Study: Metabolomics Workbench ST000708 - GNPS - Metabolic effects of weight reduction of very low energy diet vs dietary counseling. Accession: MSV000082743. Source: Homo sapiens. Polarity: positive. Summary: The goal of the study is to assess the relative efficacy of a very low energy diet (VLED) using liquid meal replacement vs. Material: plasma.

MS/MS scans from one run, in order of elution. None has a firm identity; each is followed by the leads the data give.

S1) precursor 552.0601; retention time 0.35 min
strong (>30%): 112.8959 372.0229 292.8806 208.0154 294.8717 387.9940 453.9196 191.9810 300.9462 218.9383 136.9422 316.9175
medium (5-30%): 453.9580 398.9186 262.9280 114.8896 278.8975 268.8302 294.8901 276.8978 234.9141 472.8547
Reads as inorganic or metal-containing ion. Confidence 0.65.

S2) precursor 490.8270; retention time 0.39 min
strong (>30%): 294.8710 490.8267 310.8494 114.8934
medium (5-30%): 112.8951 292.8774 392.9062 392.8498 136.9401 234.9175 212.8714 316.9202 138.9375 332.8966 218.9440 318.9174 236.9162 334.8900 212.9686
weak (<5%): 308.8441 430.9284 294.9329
Reads as inorganic or metal-containing ion. Confidence 0.80.

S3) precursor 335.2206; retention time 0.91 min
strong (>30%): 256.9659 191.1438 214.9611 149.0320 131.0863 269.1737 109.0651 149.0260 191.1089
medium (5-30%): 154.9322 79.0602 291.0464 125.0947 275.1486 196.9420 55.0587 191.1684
By mass alone: 131.0863 C10H11+, 109.0651 C7H9O+.

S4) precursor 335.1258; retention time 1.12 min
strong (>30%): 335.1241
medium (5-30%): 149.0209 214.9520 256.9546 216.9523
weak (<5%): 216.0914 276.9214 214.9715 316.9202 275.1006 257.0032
The ion is C19H20NaO4+. This ion alone may not settle the call.

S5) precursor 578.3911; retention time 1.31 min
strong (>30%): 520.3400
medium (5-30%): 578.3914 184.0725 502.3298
Unassigned.

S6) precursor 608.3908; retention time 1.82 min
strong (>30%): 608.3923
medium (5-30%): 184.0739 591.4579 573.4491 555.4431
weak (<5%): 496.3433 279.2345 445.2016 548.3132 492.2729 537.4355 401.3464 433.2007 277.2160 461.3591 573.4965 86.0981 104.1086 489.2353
Best ion formula, uncertain: C30H59NO9P+.

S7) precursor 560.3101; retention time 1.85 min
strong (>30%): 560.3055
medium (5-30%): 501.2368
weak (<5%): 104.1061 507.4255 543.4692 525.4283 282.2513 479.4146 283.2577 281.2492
Mass differences fit C3H9N to 501.2368. By mass alone: 104.1061 C5H14NO+. Often a marker: 104.1061 (choline); isomers are possible.

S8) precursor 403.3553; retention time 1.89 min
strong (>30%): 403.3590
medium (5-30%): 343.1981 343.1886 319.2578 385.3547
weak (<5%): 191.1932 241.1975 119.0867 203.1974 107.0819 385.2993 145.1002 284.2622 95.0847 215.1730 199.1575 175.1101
By mass alone: 145.1002 C11H13+, 95.0847 C7H11+.

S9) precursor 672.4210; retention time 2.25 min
strong (>30%): 672.4208 [precursor]
medium (5-30%): 184.0740 552.4380 [C29H63NO6P+] 613.3420
weak (<5%): 295.1962 296.2031 489.3667 [C25H55NaO5P+] 655.5340 613.3755 489.3298 [C24H51NaO6P+] 655.4957 356.2177 355.2380 612.4979 589.1219 184.0961 [C9H14NO3+] 613.3031 612.3912 551.4420 547.0293
Best ion formula, uncertain: C33H64NNaO9P+. Class: Glycerophospholipids. A better scan would help confirm this. Confidence 0.79.

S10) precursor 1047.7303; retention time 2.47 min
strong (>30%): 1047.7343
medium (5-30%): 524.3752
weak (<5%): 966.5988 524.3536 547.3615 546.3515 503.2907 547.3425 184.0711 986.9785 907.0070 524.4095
Best ion formula, uncertain: C52H109N2O14P2+. This ion alone may not settle the call.

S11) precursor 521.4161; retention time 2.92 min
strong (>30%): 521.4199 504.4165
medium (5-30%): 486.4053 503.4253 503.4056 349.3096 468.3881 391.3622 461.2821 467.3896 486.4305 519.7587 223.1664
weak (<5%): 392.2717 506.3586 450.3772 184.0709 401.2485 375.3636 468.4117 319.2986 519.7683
Mass differences fit H2O to 503.4056.

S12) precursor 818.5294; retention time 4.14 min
strong (>30%): 800.5790 759.4578 [C41H69NaO9P+ (loss of C3H9N)] 184.0732 635.4641
weak (<5%): 782.5687
Best ion formula, uncertain: C44H78NNaO9P+. This ion alone may not settle the call. Confidence 0.73.

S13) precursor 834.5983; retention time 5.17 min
strong (>30%): 834.5924 [precursor] 816.5846 [C44H82NO12+ (loss of H2O)]
medium (5-30%): 492.4776 [C32H62NO2+] 184.0740 [C9H12O4+•]
weak (<5%): 775.5222 [C41H75O13+ (loss of C3H9N)] 775.4811 510.4843 651.5031 [C35H71O10+] 236.2370 [C16H30N+] 474.4642 [C32H60NO+] 264.2720 774.5156 654.5326 651.4819
Tentatively the lipid Hex2Cer 32:1;O2 (C44H83NO13, [M+H]+). Confidence 0.56.

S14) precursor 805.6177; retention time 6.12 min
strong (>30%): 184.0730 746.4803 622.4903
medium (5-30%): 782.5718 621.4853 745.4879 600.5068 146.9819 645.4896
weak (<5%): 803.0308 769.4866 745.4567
Best ion formula, uncertain: C45H87N2NaO6P+. This ion alone may not settle the call.

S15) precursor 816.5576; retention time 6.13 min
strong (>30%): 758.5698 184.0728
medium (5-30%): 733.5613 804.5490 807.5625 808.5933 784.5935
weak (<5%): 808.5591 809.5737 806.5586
Best ion formula, uncertain: C45H80NNaO8P+.

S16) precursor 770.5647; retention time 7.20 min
strong (>30%): 629.5481 [C41H73O4+] 184.0725 [C5H15NO4P+]
Best ion formula, uncertain: C43H81NO8P+. Confidence 0.80.

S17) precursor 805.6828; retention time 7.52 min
strong (>30%): 805.6711 [precursor]
medium (5-30%): 184.0727 [C5H15NO4P+]
weak (<5%): 746.5900 776.0920 796.6308 622.6135 [C40H80NO3+] 746.4839 185.0758 622.4807 [C33H69NO7P+] 795.6360 598.5988 774.6666 746.6446
Probably SM 40:0;O3, C45H93N2O7P, as [M+H]+. Confidence 0.72.

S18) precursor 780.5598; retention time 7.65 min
strong (>30%): 389.3043 [C25H41O3+] 392.2914 [C20H43NO4P+]
medium (5-30%): 639.5710 [C43H75O3+] 721.4756 [C41H70O8P+ (loss of C3H9N)] 597.4816
weak (<5%): 512.3074
Likely formula C44H78NO8P ([M+H]+, ion C44H79NO8P+). Confidence 0.79.

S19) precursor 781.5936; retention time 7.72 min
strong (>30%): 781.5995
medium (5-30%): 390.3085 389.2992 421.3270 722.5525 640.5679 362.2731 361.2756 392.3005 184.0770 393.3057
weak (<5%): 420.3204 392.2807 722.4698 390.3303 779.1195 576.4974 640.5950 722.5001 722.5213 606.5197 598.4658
Best ion formula, uncertain: C45H83NO7P+. The selected precursor is its M+1 isotope peak.

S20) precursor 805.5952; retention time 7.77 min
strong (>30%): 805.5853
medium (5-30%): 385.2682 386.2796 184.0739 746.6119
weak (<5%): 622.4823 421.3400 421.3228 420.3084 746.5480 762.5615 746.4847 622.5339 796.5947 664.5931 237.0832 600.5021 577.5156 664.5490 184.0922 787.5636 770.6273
Best ion formula, uncertain: C47H83NO7P+. The selected precursor is its M+1 isotope peak. Confidence 0.57.

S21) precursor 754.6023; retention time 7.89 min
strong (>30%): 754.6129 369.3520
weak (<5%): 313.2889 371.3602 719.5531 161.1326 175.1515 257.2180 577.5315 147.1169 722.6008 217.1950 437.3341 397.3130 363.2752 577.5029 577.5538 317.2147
By mass alone: 161.1326 C12H17+, 147.1169 C11H15+.

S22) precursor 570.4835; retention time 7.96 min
strong (>30%): 369.3517 [C27H45+]
medium (5-30%): 570.4818 [precursor] 553.4681
weak (<5%): 233.2265 243.2082
Best ion formula, uncertain: C35H65NNaO3+. This ion alone may not settle the call. Confidence 0.76.
